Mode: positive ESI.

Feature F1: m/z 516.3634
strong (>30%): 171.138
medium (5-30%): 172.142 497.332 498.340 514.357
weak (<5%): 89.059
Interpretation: Formula candidates: C26H50N3O7+ (score 0.21, explains 51%). RT 5.0 min.

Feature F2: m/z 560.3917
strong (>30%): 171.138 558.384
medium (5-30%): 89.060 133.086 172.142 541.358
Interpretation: Fragments with one fitting formula: 171.138 C10H19O2+, 89.060 C4H9O2+. RT 5.0 min.

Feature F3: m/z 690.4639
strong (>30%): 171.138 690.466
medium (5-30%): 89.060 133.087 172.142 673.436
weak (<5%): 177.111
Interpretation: [M+NH4]+ of C32H64O14, probably CCCCCCCC(=O)OCCOCCOCCOCCOCCOCCOCCOCCOCCOCCOCCOCCO. Class: Fatty Acyls. RT 5.0 min.
Possible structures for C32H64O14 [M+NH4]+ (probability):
- CCCCCCCC(=O)OCCOCCOCCOCCOCCOCCOCCOCCOCCOCCOCCOCCO, p=78%
- none of these, p=22%
Fragment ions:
- m/z 690.466 C32H68NO14+ precursor
- m/z 673.436 C32H65O14+
- m/z 177.111 C8H17O4+
- m/z 171.138 C10H19O2+
- m/z 89.060 C4H9O2+

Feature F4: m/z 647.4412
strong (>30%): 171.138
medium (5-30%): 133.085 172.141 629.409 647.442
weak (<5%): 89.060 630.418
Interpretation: Formula candidates: C40H59N2O5+ (score 0.36, explains 80%). Fragments with one fitting formula: 171.138 C10H19O2+. RT 5.0 min.

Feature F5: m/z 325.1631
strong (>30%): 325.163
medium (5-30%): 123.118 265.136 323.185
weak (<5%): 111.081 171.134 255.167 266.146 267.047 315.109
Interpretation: Ion formula probably C15H26NaO6+. This scan alone may not settle the call. RT 5.0 min.

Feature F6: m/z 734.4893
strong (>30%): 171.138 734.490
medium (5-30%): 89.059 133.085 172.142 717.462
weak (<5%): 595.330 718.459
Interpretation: [M+NH4]+ of C34H68O15, probably CCCCCCCC(=O)OCCOCCOCCOCCOCCOCCOCCOCCOCCOCCOCCOCCOCCO. Class: Fatty Acyls. RT 5.0 min.
Possible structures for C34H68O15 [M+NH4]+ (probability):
- CCCCCCCC(=O)OCCOCCOCCOCCOCCOCCOCCOCCOCCOCCOCCOCCOCCO, p=72%
- CCCCC(CC)C(=O)OCCOCCOCCOCCOCCOCCOCCOCCOCCOCCOCCOCCOCCO, p=4%
- none of these, p=24%
Fragment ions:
- m/z 734.490 C34H72NO15+ precursor
- m/z 718.459 C33H68NO15+
- m/z 717.462 C34H69O15+
- m/z 171.138 C10H19O2+
- m/z 133.085 C6H13O3+
- m/z 89.059 C4H9O2+

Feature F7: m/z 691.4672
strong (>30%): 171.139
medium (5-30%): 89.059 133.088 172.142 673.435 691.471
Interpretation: [M+NH4]+ of C32H64O14, probably CCCCCCCC(=O)OCCOCCOCCOCCOCCOCCOCCOCCOCCOCCOCCOCCO. Class: Fatty Acyls. The selected precursor is its M+1 isotope peak. RT 5.0 min.

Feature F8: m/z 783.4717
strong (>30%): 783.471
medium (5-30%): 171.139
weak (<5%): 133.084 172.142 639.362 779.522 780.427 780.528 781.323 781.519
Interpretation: Ion formula probably C36H72NaO16+. This ion alone may not settle the call. RT 5.0 min.

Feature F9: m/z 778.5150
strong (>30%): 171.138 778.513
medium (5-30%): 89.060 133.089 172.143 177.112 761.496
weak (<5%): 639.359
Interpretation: [M+NH4]+ of C36H72O16, probably CCCCCCCC(=O)OCCOCCOCCOCCOCCOCCOCCOCCOCCOCCOCCOCCOCCOCCO. Class: Fatty Acyls. RT 5.0 min.
Possible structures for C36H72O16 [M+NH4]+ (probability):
- CCCCCCCC(=O)OCCOCCOCCOCCOCCOCCOCCOCCOCCOCCOCCOCCOCCOCCO, p=70%
- CCCCC(CC)C(=O)OCCOCCOCCOCCOCCOCCOCCOCCOCCOCCOCCOCCOCCOCCO, p=4%
- none of these, p=26%
Fragment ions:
- m/z 778.513 C36H76NO16+ precursor
- m/z 177.112 C8H17O4+
- m/z 171.138 C10H19O2+
- m/z 89.060 C4H9O2+

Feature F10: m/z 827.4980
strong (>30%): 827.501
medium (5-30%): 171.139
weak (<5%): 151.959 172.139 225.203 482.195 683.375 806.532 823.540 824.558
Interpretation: Ion formula probably C38H76NaO17+. This ion alone may not settle the call. RT 5.0 min.

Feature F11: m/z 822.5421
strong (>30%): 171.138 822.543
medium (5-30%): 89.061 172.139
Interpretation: Ion formula probably C38H80NO17+. This ion alone may not settle the call. RT 5.0 min.
Fragment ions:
- m/z 822.543 C38H80NO17+ precursor
- m/z 171.138 C10H19O2+

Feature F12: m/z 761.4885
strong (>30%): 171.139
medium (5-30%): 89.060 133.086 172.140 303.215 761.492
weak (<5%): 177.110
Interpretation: Ion formula probably C36H73O16+. This scan alone may not settle the call. RT 5.0 min.

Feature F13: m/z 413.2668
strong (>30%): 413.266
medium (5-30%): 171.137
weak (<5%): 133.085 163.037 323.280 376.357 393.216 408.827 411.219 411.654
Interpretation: C24H38NaO4+; most likely C24H38O4 as [M+Na]+. No structure assigned. This scan alone may not settle the call. RT 5.1 min.
Possible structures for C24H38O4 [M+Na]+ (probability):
- Apocholic acid, CC(CCC(=O)O)C1CCC2=C3CCC4CC(O)CCC4(C)C3CC(O)C21C, p=34%
- none of these, p=66%
Fragment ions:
- m/z 413.266 C24H38NaO4+ precursor
- m/z 171.137 C10H19O2+
- m/z 163.037 C7H8NaO3+

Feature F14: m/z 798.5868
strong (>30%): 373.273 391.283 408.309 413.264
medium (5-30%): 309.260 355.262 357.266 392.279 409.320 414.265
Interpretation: Ion formula probably C48H80NO8+. This ion alone may not settle the call. RT 5.1 min.
Fragment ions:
- m/z 408.309 C24H42NO4+
- m/z 392.279 C23H38NO4+
- m/z 391.283 C24H39O4+
- m/z 373.273 C24H37O3+
- m/z 355.262 C24H35O2+

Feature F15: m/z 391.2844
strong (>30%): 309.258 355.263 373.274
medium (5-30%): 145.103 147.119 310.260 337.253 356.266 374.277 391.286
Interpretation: Tentatively 12-Ketolithocholic acid, CC(CCC(=O)O)C1CCC2C3CCC4CC(O)CCC4(C)C3CC(=O)C12C (C24H38O4, [M+H]+). Class: Steroids and steroid derivatives. RT 5.1 min.
Possible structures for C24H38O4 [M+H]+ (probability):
- 12-Ketolithocholic acid, CC(CCC(=O)O)C1CCC2C3CCC4CC(O)CCC4(C)C3CC(=O)C12C, p=59%
- CC(CCC(=O)O)C1CCC2C3CCC4CCCCC4(C)C3C(=O)C(O)C12C, p=7%
- 3beta-Hydroxy-11-oxo-5beta-cholan-24-oic Acid, CC(CCC(=O)O)C1CCC2C3CCC4CC(O)CCC4(C)C3C(=O)CC12C, p=4%
- 3a,7k-chenodeoxy-cholic-acid, CC(CCC(=O)O)C1CCC2C3C(=O)CC4CC(O)CCC4(C)C3CCC12C, p=4%
- 7beta-Hydroxy-12-oxo-5beta-cholan-24-oic Acid, CC(CCC(=O)O)C1CCC2C3C(O)CC4CCCCC4(C)C3CC(=O)C12C, p=4%
- none of these, p=22%
Fragment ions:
- m/z 391.286 C24H39O4+ precursor
- m/z 373.274 C24H37O3+
- m/z 355.263 C24H35O2+
- m/z 337.253 C24H33O+
- m/z 309.258 C23H33+

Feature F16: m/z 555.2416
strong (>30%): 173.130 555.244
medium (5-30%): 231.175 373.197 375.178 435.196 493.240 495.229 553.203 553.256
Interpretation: Ion formula probably C25H40NaO12+. This ion alone may not settle the call. RT 5.1 min.

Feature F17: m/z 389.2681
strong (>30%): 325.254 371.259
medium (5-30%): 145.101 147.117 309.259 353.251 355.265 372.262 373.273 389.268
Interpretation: Composition C24H37O4+; not identified further. This scan alone may not settle the call. RT 5.1 min.
Possible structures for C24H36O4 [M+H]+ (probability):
- 3,12-Diketocholanic acid, CC(CCC(=O)O)C1CCC2C3CCC4CC(=O)CCC4(C)C3CC(=O)C12C, p=27%
- 3,11-Dioxo-5beta-cholan-24-oic Acid, CC(CCC(=O)O)C1CCC2C3CCC4CC(=O)CCC4(C)C3C(=O)CC12C, p=7%
- 3alpha-Hydroxy-12-oxo-5beta-chol-7-en-24-oic Acid, CC(CCC(=O)O)C1CCC2C3=CCC4CC(O)CCC4(C)C3CC(=O)C21C, p=3%
- none of these, p=63%
Fragment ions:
- m/z 389.268 C24H37O4+ precursor
- m/z 371.259 C24H35O3+
- m/z 147.117 C11H15+
- m/z 145.101 C11H13+

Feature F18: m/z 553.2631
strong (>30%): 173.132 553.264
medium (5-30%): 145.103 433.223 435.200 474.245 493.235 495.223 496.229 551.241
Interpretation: Ion formula probably C26H42NaO11+. This scan alone may not settle the call. RT 5.1 min.

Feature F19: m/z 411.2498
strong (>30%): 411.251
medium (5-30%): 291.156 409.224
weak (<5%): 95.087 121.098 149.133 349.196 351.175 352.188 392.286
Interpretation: Ion formula probably C24H36NaO4+. RT 5.1 min.

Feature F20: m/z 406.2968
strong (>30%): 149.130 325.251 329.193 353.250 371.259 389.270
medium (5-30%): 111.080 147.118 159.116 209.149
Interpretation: Composition C24H40NO4+; not identified further. This scan alone may not settle the call. RT 5.2 min.

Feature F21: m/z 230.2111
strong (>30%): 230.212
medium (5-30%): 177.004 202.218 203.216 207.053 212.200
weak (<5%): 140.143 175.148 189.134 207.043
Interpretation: Composition C13H28NO2+; not identified further. This scan alone may not settle the call. RT 5.2 min.

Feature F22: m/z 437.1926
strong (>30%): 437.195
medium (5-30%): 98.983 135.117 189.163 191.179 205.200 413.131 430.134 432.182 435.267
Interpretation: Ion formula probably C24H30NaO6+. This scan alone may not settle the call. RT 5.2 min.

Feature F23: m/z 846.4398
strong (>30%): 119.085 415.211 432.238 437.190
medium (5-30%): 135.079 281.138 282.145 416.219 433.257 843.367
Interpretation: Ion formula probably C48H64NO12+. This ion alone may not settle the call. RT 5.2 min.
Fragment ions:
- m/z 437.190 C33H25O+
- m/z 433.257 C25H37O6+
- m/z 432.238 C24H34NO6+
- m/z 415.211 C24H31O6+
- m/z 281.138 C15H21O5+
- m/z 135.079 C9H11O+
- m/z 119.085 C9H11+

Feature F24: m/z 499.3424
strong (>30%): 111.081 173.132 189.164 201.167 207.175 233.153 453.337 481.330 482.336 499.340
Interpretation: Composition C31H47O5+; not identified further. RT 5.2 min.
Possible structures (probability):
- phytolaccagenic acid, COC(=O)C1(C)CCC2(C(=O)O)CCC3(C)C(=CCC4C5(C)CCC(O)C(C)(CO)C5CCC43C)C2C1 as [M+H-H2O]+, p=29%
- CC1(C)CCC2(C(=O)O)CCC3(C)C(=CCC4C5(C)CCC6OC(=O)OCC6(C)C5CCC43C)C2C1 as [M+H]+, p=9%
- CC1CCC2(C(=O)O)CCC3(C)C(=CCC4C5(C)CC(=O)C6OCOCC6(C)C5CCC43C)C2C1C as [M+H]+, p=4%
- none of these, p=58%
Fragment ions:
- m/z 499.340 C31H47O5+ precursor
- m/z 481.330 C31H45O4+
- m/z 453.337 C30H45O3+
- m/z 233.153 C15H21O2+
- m/z 189.164 C14H21+
- m/z 173.132 C13H17+
- m/z 111.081 C7H11O+

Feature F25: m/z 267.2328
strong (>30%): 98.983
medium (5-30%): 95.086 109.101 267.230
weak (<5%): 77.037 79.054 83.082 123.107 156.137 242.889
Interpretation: Ion formula probably C17H31O2+. Much of the strong signal is not assigned to this ion. RT 5.2 min.

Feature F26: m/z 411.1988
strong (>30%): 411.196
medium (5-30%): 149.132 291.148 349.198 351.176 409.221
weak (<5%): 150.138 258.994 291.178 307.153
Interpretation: Ion formula probably C19H32NaO8+. RT 5.2 min.
Fragment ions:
- m/z 411.196 C19H32NaO8+ precursor
- m/z 351.176 C17H28NaO6+
- m/z 349.198 C18H30NaO5+
- m/z 307.153 C17H23O5+
- m/z 291.178 C14H27O6+
- m/z 149.132 C11H17+

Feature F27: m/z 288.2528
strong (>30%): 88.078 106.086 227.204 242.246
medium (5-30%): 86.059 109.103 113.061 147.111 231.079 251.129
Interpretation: Losses from the precursor: CH2O2 to 242.246. Fragments with one fitting formula: 106.086 C4H12NO2+, 86.059 C4H8NO+. RT 5.2 min.

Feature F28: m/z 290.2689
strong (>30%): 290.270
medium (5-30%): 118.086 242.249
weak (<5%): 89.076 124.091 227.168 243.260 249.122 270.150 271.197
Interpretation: Ion formula probably C16H36NO3+. RT 5.2 min.

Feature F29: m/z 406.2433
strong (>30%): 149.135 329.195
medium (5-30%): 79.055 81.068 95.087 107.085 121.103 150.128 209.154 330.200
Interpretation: Ion formula probably C19H36NO8+. This scan alone may not settle the call. Much of the strong signal is not assigned to this ion. RT 5.2 min.

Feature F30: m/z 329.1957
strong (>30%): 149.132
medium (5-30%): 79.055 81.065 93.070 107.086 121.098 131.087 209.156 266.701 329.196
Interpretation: C17H29O6+; most likely C17H28O6 as [M+H]+. No structure assigned. Class: Carboxylic acids and derivatives. RT 5.2 min.
Fragment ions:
- m/z 329.196 C17H29O6+ precursor
- m/z 149.132 C11H17+
- m/z 107.086 C8H11+
- m/z 93.070 C7H9+
- m/z 79.055 C6H7+

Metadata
Source: Homo sapiens
Acquired on: maXis
Study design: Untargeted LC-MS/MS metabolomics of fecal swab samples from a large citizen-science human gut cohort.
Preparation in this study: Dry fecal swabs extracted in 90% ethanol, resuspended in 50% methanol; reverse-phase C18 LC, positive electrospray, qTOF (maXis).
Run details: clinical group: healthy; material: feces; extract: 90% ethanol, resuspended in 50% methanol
Data set: AmericanGut3K dataset
Repository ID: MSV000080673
